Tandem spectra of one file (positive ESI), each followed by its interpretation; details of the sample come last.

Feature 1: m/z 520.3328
89.060: 999 <C4H9O2+ from *CCOCCO>; 133.086: 511 <C6H13O3+ from *CCOCCOCCO>; 177.111: 107 <C8H17O4+ from *CCOCCOCCOCCO>; 276.312: 81; 213.071: 76
Result: [M+NH4]+ of C22H46O12, probably undecaethylene glycol, OCCOCCOCCOCCOCCOCCOCCOCCOCCOCCOCCO. Class: Organooxygen compounds. Confidence 0.89. Retention 2.0 min.
Structure candidates for C22H46O12 [M+NH4]+, most likely first: undecaethylene glycol, OCCOCCOCCOCCOCCOCCOCCOCCOCCOCCOCCO (0.89); other (0.11)

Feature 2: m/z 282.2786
282.278: 999 <C18H36NO+ precursor>; 83.086: 174 <C6H11+>; 97.102: 86 <C7H13+>; 97.059: 82; 86.060: 76 <C4H8NO+>; 111.081: 75 <C7H11O+>; 109.102: 73 <C8H13+>; 100.076: 69 <C5H10NO+>; 218.225: 68; 69.070: 59 <C5H9+>
Result: Tentatively the lipid FA 18:1 amide (C18H35NO, [M+H]+). Confidence 0.71. Retention 2.5 min.

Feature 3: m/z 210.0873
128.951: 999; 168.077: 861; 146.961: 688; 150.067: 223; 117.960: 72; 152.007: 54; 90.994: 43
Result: Ion C9H12N3O3+, likely [M+H]+ of C9H11N3O3; structure open. Some main peaks are unassigned, so the spectrum may be mixed. Retention 3.0 min.

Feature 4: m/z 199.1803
74.097: 999 <C4H12N+>; 100.076: 360 <C5H10NO+>; 199.181: 292 <C11H23N2O+ precursor>; 117.960: 265; 115.964: 117; 158.154: 101 <C9H20NO+>; 135.970: 72; 89.055: 62; 137.914: 59; 104.125: 57; 53.944: 55; 59.955: 52; 53.064: 48
Result: Ion C11H23N2O+, likely [M+H]+ of C11H22N2O; structure open. A better scan would help confirm this. Confidence 0.72. Retention 3.0 min.
Structure candidates for C11H22N2O [M+H]+, most likely first: 3-cyclohexyl-1,1-diethylurea, CCN(CC)C(=O)NC1CCCCC1 (0.35); other (0.65)

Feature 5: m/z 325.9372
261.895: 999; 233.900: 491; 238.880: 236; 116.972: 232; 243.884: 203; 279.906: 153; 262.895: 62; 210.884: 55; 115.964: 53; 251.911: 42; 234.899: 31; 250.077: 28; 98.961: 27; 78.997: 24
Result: Likely inorganic or metal-containing ion. Confidence 0.80. Retention 5.7 min.

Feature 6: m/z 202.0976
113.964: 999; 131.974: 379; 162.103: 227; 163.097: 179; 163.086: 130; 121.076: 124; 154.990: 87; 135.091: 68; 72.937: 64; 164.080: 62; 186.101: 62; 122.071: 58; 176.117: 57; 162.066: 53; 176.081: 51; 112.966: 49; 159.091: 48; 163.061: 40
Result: No confident formula. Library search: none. Retention 5.8 min.

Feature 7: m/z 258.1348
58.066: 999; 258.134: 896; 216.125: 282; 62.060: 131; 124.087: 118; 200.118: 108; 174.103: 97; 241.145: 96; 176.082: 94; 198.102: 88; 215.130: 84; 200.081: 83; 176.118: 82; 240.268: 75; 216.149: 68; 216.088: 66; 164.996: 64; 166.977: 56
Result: Precursor loses C2H2O to 216.125. No confident formula. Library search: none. Retention 5.8 min.

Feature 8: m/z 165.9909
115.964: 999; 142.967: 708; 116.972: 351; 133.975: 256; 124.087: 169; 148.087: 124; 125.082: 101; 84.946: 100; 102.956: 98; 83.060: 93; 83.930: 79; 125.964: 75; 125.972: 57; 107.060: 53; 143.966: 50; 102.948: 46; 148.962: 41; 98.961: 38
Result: Likely inorganic or metal-containing ion. Confidence 0.80. Retention 6.0 min.

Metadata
Mass spectrometer: Q Exactive
Run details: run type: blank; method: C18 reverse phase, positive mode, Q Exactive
Title: CMI - SEED - Cecum Metabolomics
Repository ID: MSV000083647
